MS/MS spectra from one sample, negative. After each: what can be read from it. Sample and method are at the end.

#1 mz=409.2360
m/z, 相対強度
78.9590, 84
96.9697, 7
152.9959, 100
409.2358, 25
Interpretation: Probably LPA 16:0, C19H39O7P, as [M-H]-.
Assigned peaks: 409.2358 C19H38O7P- (precursor); 152.9959 C3H6O5P-; 96.9697 H2O4P-; 78.9590 O3P-

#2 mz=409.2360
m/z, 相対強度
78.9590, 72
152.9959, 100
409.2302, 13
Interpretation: Probably LPA 16:0, C19H39O7P, as [M-H]-.
Assigned peaks: 152.9959 C3H6O5P-; 78.9590 O3P-

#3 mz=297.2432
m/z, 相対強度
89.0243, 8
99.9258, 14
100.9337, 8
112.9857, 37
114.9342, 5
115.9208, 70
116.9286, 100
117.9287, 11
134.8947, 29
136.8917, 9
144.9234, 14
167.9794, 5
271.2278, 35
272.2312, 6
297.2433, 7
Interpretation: Tentative composition C18H33O3-. Much of the strong signal is not assigned to this ion.

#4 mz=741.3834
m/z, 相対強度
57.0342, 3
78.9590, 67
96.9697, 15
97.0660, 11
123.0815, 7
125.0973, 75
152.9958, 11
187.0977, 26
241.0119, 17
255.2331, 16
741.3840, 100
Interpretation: Probably PI 25:1;O2, C34H63O15P, as [M-H]-.
Assigned peaks: 741.3840 C34H62O15P- (precursor); 255.2331 C16H31O2-; 241.0119 C6H10O8P-; 187.0977 C9H15O4-; 152.9958 C3H6O5P-; 125.0973 C8H13O-; 123.0815 C8H11O-; 97.0660 C6H9O-; 96.9697 H2O4P-; 78.9590 O3P-; 57.0342 C3H5O-

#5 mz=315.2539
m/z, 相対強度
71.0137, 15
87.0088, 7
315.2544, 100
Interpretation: Ion formula C18H35O4-; adduct and structure open. Possibly formed in the source.
Assigned peaks: 315.2544 C18H35O4- (precursor); 87.0088 C3H3O3-; 71.0137 C3H3O2-

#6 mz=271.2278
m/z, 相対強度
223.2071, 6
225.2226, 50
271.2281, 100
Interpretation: Ion formula C16H31O3-; adduct and structure open.
Assigned peaks: 271.2281 C16H31O3- (precursor); 225.2226 C15H29O- (loss of CH2O2); 223.2071 C15H27O- (loss of CH4O2)

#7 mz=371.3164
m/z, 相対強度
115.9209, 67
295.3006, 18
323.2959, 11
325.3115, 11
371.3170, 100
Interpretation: Ion formula C22H43O4-; adduct and structure open.

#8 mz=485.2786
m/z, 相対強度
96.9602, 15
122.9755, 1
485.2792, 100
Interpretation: [M-H]- of C22H46O9S; a weak lead is C12-alkyl-5-ethoxy-sulfate, CCCCCCCCCCCCOCCOCCOCCOCCOCCOS(=O)(=O)O or something close to it.
Candidates for C22H46O9S [M-H]-, with the chance of each: C12-alkyl-5-ethoxy-sulfate, CCCCCCCCCCCCOCCOCCOCCOCCOCCOS(=O)(=O)O (0.51); none of these (0.49)
Assigned peaks: 485.2792 C22H45O9S- (precursor); 122.9755 C2H3O4S-; 96.9602 HO4S-

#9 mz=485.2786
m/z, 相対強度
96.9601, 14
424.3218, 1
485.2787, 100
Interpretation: Ion C22H45O9S-, likely [M-H]- of C22H46O9S; structure open. A better scan would help confirm this.
Candidates for C22H46O9S [M-H]-, with the chance of each: C12-alkyl-5-ethoxy-sulfate, CCCCCCCCCCCCOCCOCCOCCOCCOCCOS(=O)(=O)O (0.46); none of these (0.54)
Assigned peaks: 485.2787 C22H45O9S- (precursor); 96.9601 HO4S-

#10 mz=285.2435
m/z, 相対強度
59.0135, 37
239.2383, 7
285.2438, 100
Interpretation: Ion formula C17H33O3-; adduct and structure open. Class: Fatty Acyls.
Assigned peaks: 285.2438 C17H33O3- (precursor); 239.2383 C16H31O- (loss of CH2O2); 59.0135 C2H3O2-

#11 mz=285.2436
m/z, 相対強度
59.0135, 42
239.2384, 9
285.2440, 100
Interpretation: Ion formula C17H33O3-; adduct and structure open.
Assigned peaks: 285.2440 C17H33O3- (precursor); 239.2384 C16H31O- (loss of CH2O2); 59.0135 C2H3O2-

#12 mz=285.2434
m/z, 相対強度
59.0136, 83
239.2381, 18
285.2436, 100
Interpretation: Ion formula C17H33O3-; adduct and structure open.
Assigned peaks: 285.2436 C17H33O3- (precursor); 239.2381 C16H31O- (loss of CH2O2); 59.0136 C2H3O2-

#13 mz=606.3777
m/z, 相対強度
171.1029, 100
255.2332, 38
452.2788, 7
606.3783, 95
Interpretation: A weak lead: PE 25:1;O, C30H58NO9P, [M-H]-.
Assigned peaks: 606.3783 C30H57NO9P- (precursor); 452.2788 C21H43NO7P-; 255.2332 C16H31O2-; 171.1029 C9H15O3-

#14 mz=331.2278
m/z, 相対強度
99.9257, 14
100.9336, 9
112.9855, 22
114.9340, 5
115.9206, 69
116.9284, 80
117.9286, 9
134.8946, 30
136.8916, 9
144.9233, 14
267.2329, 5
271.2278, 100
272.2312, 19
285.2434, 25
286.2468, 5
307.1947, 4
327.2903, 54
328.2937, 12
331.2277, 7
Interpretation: Ion C21H31O3-, likely [M-H]- of C21H32O3; structure open. Much of the strong signal is not assigned to this ion.

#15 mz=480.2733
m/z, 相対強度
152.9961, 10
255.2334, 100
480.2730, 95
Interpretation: Ion C22H43NO8P-, likely [M-H]- of C22H44NO8P; structure open.
Candidates for C22H44NO8P [M-H]-, with the chance of each: CCCCCCCCCCCCCCCC(=O)OCC(O)COP(=O)(O)OCCNC=O (in silico) (0.10); CCCCCCCCCCCCCCCC(=O)OCC(COP(=O)(O)OCCN)OC=O (in silico) (0.07); none of these (0.83)
Assigned peaks: 480.2730 C22H43NO8P- (precursor); 255.2334 C16H31O2-; 152.9961 C3H6O5P-

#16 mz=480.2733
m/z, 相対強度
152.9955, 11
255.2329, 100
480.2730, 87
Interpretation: Ion C22H43NO8P-, likely [M-H]- of C22H44NO8P; structure open.
Candidates for C22H44NO8P [M-H]-, with the chance of each: CCCCCCCCCCCCCCCC(=O)OCC(O)COP(=O)(O)OCCNC=O (in silico) (0.10); CCCCCCCCCCCCCCCC(=O)OCC(COP(=O)(O)OCCN)OC=O (in silico) (0.07); none of these (0.83)
Assigned peaks: 480.2730 C22H43NO8P- (precursor); 255.2329 C16H31O2-; 152.9955 C3H6O5P-
